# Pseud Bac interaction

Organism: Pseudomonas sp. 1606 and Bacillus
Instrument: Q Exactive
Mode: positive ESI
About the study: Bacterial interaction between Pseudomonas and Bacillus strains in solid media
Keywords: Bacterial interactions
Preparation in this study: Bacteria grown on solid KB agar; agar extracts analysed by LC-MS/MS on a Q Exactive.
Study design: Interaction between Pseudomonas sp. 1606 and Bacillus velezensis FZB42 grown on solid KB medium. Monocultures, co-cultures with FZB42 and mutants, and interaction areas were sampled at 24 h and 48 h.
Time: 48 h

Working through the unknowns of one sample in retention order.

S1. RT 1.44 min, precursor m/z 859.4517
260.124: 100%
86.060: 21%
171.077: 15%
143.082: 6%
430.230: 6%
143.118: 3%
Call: Ion C36H63N10O14+, likely [2M+H]+ of C18H31N5O7; structure open. Likely class: Carboxylic acids and derivatives. Another ion of the same compound would help confirm this. (p = 0.89).
Peak formulas, by exact mass: 260.124 C10H18N3O5+ | 171.077 C7H11N2O3+ | 143.082 C6H11N2O2+ | 86.060 C4H8NO+

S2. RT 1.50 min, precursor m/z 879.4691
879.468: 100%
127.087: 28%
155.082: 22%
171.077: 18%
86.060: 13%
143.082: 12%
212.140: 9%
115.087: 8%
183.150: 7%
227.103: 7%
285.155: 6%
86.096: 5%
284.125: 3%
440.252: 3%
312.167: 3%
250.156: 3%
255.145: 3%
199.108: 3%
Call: Low-mass fragments fit 171.077 C7H11N2O3+, 155.082 C7H11N2O2+, 143.082 C6H11N2O2+, 127.087 C6H11N2O+, 115.087 C5H11N2O+, 86.096 C5H12N+, 86.060 C4H8NO+. Commonly read as 86.096 (leucine or isoleucine immonium), though other structures fit.

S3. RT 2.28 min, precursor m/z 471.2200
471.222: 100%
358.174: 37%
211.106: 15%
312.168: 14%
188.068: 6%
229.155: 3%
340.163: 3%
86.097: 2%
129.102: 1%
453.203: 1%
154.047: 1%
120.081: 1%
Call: Ion C22H32N4NaO6+, likely [M+Na]+ of C22H32N4O6; structure open. Another ion of the same compound would help confirm this. (p = 0.81).
Peak formulas, by exact mass: 471.222 precursor | 358.174 C17H25N3NaO4+ (C5H7NO2 lost) | 340.163 C17H23N3NaO3+ (C5H9NO3 lost) | 312.168 C16H23N3NaO2+ (C6H9NO4 lost) | 229.155 C11H21N2O3+ | 211.106 C8H16N2NaO3+ | 188.068 C9H11NNaO2+ | 86.097 C5H12N+

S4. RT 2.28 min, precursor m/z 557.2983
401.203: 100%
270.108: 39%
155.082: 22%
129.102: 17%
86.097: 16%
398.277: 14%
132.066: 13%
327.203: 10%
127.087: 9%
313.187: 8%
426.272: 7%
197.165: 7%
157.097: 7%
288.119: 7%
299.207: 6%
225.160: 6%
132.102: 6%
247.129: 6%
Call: Low-mass fragments fit 157.097 C7H13N2O2+, 155.082 C7H11N2O2+, 132.102 C6H14NO2+, 132.066 C5H10NO3+, 129.102 C6H13N2O+, 127.087 C6H11N2O+, 86.097 C5H12N+. Commonly read as 86.097 (leucine or isoleucine immonium), though other structures fit.

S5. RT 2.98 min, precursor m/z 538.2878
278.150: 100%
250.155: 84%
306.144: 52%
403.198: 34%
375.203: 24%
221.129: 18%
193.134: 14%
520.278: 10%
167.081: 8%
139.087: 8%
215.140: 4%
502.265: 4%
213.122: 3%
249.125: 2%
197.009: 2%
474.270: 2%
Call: Best ion formula, uncertain: C25H40N5O8+. (p = 0.51).
Peak formulas, by exact mass: 520.278 C25H38N5O7+ (H2O lost) | 403.198 C20H27N4O5+ (C5H13NO3 lost) | 375.203 C19H27N4O4+ (C6H13NO4 lost) | 306.144 C15H20N3O4+ | 278.150 C14H20N3O3+ | 250.155 C13H20N3O2+ | 221.129 C12H17N2O2+ | 215.140 C10H19N2O3+ | 193.134 C11H17N2O+ | 167.081 C8H11N2O2+ | 139.087 C7H11N2O+

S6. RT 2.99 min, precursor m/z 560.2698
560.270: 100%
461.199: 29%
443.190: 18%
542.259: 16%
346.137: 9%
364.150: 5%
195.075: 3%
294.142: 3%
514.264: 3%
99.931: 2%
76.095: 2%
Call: Ion C25H39N5NaO8+, likely [M+Na]+ of C25H39N5O8; structure open. (p = 0.71).
Peak formulas, by exact mass: 560.270 precursor | 542.259 C25H37N5NaO7+ (H2O lost) | 514.264 C24H37N5NaO6+ (CH2O2 lost) | 443.190 C20H28N4NaO6+ (C5H11NO2 lost) | 364.150 C17H22N3O6+ (C8H17N2NaO2 lost) | 195.075 C7H9N5O2+•

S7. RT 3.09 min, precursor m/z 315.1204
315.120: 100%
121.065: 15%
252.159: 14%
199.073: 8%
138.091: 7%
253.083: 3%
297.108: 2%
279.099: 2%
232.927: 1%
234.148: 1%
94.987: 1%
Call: Losses from the precursor: 2 H2O to 279.099. Low-mass fragments fit 138.091 C8H12NO+, 121.065 C8H9O+.

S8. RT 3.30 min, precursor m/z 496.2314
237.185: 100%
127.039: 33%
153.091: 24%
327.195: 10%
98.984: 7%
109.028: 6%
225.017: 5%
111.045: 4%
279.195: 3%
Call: Low-mass fragments fit 153.091 C9H13O2+, 127.039 C6H7O3+, 109.028 C6H5O2+.

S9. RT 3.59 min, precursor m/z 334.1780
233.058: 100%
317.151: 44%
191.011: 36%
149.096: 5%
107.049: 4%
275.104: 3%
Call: Ion C15H29NO5P+, likely [M+NH4]+ of C15H25O5P; structure open. (p = 0.77).
Peak formulas, by exact mass: 317.151 C15H26O5P+ (NH3 lost) | 233.058 C9H14O5P+ (C6H15N lost) | 191.011 C6H8O5P+ (C9H21N lost) | 149.096 C10H13O+ (C5H16NO4P lost) | 107.049 C7H7O+

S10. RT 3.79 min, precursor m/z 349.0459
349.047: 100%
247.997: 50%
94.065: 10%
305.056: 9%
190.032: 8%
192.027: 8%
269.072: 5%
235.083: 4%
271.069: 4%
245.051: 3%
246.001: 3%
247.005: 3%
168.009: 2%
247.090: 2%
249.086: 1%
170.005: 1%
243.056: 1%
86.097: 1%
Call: Losses from the precursor: CO2 to 305.056. Low-mass fragments fit 94.065 C6H8N+.

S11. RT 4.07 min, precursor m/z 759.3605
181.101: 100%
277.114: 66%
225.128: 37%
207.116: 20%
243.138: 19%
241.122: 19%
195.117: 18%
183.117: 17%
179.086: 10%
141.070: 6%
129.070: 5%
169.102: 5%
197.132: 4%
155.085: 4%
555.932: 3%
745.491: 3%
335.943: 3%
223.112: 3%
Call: Low-mass fragments fit 141.070 C11H9+, 129.070 C10H9+.

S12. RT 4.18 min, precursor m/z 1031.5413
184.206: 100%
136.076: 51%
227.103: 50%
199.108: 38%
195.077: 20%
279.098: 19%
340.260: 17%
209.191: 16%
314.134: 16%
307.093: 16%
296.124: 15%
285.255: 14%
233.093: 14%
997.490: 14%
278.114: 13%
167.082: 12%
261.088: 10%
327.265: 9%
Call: Tentatively CCCCCCCCCCCC1CC(=O)NC(CC(=O)O)C(=O)NC(Cc2ccc(O)cc2)C(=O)NC(CC(N)=O)C(=O)N2CCCC2C(=O)NC(CCC(N)=O)C(=O)NC(CO)C(=O)NC(C(C)O)C(=O)N1 or a related isomer (C48H74N10O15, [M+H]+). (p = 0.51).
Peak formulas, by exact mass: 340.260 C18H34N3O3+ | 327.265 C18H35N2O3+ | 314.134 C13H20N3O6+ | 296.124 C13H18N3O5+ | 279.098 C13H15N2O5+ | 278.114 C13H16N3O4+ | 233.093 C12H13N2O3+ | 227.103 C10H15N2O4+ | 209.191 C14H25O+ | 199.108 C9H15N2O3+ | 195.077 C9H11N2O3+ | 184.206 C12H26N+ | 167.082 C8H11N2O2+ | 136.076 C8H10NO+

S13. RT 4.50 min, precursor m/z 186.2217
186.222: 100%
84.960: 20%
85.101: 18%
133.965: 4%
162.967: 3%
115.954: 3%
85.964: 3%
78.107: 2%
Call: Composition C12H28N+; not identified further.
